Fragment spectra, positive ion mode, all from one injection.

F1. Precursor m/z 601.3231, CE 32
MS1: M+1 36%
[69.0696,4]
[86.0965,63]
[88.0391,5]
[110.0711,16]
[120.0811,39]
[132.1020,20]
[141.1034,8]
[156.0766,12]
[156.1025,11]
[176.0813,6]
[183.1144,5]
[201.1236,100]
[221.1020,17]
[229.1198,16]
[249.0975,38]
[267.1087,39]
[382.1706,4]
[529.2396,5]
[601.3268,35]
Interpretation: By mass alone: 156.1025 C8H14NO2+, 156.0766 C6H10N3O2+, 132.1020 C6H14NO2+, 120.0811 C8H10N+, 110.0711 C5H8N3+, 86.0965 C5H12N+. Possible markers: 120.0811 (phenylalanine immonium), 110.0711 (histidine immonium), 86.0965 (leucine or isoleucine immonium). No confident formula. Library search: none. Eluted at 629 s.

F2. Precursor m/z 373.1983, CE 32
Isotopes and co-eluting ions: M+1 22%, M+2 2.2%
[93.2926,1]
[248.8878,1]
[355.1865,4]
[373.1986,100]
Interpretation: Ion formula C20H30NaO5+; adduct and structure open. A better scan would help confirm this. Eluted at 630 s.

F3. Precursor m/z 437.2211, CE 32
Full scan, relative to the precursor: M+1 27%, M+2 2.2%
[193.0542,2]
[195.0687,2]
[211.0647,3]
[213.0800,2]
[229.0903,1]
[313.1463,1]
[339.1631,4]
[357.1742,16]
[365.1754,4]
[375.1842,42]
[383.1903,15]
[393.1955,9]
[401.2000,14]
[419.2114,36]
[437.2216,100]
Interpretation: Precursor loses H2O to 419.2114, 2 H2O to 401.2000, 3 H2O to 383.1903. Formula candidates: C21H33N4O4S+, score 0.13. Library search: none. Eluted at 630 s.

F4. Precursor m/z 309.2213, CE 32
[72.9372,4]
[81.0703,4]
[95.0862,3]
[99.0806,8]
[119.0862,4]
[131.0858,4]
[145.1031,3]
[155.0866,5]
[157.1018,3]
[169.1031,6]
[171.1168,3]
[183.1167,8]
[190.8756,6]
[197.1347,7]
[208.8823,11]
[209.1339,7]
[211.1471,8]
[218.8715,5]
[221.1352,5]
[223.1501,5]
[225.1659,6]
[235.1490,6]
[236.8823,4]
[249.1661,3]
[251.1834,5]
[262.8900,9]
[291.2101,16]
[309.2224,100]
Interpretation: Best ion formula, uncertain: C22H29O+. The spectrum may be mixed. Eluted at 630 s.

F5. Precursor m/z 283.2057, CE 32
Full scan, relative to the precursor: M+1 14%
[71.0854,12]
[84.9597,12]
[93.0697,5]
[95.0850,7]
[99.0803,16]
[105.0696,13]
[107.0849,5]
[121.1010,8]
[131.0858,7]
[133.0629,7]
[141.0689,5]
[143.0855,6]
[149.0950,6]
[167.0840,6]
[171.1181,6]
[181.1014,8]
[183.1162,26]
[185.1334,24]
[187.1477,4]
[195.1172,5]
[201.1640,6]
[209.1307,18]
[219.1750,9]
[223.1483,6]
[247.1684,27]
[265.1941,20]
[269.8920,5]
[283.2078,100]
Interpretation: Precursor loses H2O to 265.1941. By mass alone: 143.0855 C11H11+, 131.0858 C10H11+, 121.1010 C9H13+, 105.0696 C8H9+, 99.0803 C6H11O+, 93.0697 C7H9+, 71.0854 C5H11+. No confident formula. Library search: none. Eluted at 631 s.

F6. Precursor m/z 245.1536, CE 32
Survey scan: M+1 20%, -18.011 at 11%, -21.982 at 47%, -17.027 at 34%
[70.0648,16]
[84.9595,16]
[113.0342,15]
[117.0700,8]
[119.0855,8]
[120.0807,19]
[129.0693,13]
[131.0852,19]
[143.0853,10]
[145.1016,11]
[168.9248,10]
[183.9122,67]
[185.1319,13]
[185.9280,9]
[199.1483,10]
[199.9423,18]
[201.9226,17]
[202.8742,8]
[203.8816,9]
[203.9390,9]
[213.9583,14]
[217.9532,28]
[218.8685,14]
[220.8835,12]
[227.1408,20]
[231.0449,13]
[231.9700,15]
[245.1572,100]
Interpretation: Precursor loses CH2O2 to 199.1483, C2H4O2 to 185.1319. By mass alone: 145.1016 C11H13+, 143.0853 C11H11+, 131.0852 C10H11+, 119.0855 C9H11+, 117.0700 C9H9+, 70.0648 C4H8N+. Possible markers: 70.0648 (proline immonium). No confident formula. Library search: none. Eluted at 631 s.

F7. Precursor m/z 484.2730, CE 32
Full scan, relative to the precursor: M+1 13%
[81.0697,14] C6H9+
[85.0648,13] C5H9O+
[88.0397,18] C3H6NO2+
[93.0697,13] C7H9+
[95.0857,15] C7H11+
[105.0696,11] C8H9+
[117.0696,9] C9H9+
[119.0859,11] C9H11+
[129.0696,11] C10H9+
[131.0176,12]
[131.0858,26] C10H11+
[132.0114,13] C4H6NO2S+
[143.0856,12] C11H11+
[145.1016,22] C11H13+
[148.0428,72] C5H10NO2S+
[157.1010,11] C12H13+
[159.1174,11] C12H15+
[169.1010,10] C13H13+
[171.1167,23] C13H15+
[185.1328,10] C14H17+
[287.1986,11]
[301.2149,13]
[309.2206,14] C22H29O+ loss of C3H13NO5S
[327.2330,34] C22H31O2+ loss of C3H11NO4S
[345.2420,28] C22H33O3+ loss of C3H9NO3S
[379.2299,11] C22H35O3S+ loss of C3H7NO3
[466.2652,30]
[484.2732,100] C25H42NO6S+ (precursor)
Interpretation: Likely formula C25H41NO6S ([M+H]+, ion C25H42NO6S+). Confidence 0.82. Eluted at 632 s.

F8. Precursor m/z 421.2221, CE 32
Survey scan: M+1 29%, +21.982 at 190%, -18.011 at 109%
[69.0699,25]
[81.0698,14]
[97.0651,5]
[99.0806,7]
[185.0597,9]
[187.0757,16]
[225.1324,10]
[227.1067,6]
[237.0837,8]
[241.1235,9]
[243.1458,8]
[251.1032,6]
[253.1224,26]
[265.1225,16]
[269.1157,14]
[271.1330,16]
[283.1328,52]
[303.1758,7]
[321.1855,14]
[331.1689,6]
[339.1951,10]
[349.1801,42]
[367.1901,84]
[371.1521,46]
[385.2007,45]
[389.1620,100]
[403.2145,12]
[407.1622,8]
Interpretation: Ion formula C23H33O7+; adduct and structure open. Eluted at 633 s.

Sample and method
Source: Homo sapiens
Acquired on: Thermo Q Exactive HF-X Orbitrap
Preparation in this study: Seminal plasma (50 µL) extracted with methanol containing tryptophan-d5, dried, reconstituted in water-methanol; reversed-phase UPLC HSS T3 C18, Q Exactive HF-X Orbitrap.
Birth outcome: Live birth
Clinical group: normal semen quality
Material: seminal plasma
Run details: seminal quality: NSQ
Data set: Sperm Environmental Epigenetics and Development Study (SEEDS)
